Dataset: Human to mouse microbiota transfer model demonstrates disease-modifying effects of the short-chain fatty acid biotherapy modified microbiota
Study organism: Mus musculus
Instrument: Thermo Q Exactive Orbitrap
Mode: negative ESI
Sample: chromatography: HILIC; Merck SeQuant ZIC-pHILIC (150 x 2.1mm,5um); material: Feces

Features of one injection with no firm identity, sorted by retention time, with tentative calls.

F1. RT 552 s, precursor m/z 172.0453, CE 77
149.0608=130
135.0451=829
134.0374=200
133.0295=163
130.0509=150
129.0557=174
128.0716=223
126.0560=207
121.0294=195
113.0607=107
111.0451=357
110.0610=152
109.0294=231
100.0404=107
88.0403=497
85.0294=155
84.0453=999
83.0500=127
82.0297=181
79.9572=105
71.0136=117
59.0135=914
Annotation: Fragments with one fitting formula: 126.0560 C6H8NO2-, 113.0607 C6H9O2-, 111.0451 C6H7O2-, 110.0610 C6H8NO-, 109.0294 C6H5O2-, 100.0404 C4H6NO2-, 88.0403 C3H6NO2-, 85.0294 C4H5O2-, 84.0453 C4H6NO-, 83.0500 C5H7O-, 82.0297 C4H4NO-, 71.0136 C3H3O2-, 59.0135 C2H3O2-. The spectrum may be mixed.

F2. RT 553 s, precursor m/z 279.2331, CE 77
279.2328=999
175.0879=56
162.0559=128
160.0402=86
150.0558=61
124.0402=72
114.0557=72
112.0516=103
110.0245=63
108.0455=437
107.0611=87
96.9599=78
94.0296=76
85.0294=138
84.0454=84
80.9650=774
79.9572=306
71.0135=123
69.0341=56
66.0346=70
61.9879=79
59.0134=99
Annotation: Tentative composition C18H31O2-. Some main peaks are unassigned, so the spectrum may be mixed.

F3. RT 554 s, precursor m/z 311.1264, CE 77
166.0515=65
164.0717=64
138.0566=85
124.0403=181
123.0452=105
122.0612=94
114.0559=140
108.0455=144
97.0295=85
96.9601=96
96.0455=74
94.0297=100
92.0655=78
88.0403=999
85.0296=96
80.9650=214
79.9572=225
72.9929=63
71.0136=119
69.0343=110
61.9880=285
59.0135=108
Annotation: Fragments with one fitting formula: 124.0403 C6H6NO2-, 123.0452 C7H7O2-, 122.0612 C7H8NO-, 114.0559 C5H8NO2-, 108.0455 C6H6NO-, 97.0295 C5H5O2-, 96.0455 C5H6NO-, 94.0297 C5H4NO-, 88.0403 C3H6NO2-, 85.0296 C4H5O2-, 72.9929 C2HO3-, 71.0136 C3H3O2-, 69.0343 C4H5O-, 59.0135 C2H3O2-. The spectrum may be mixed.
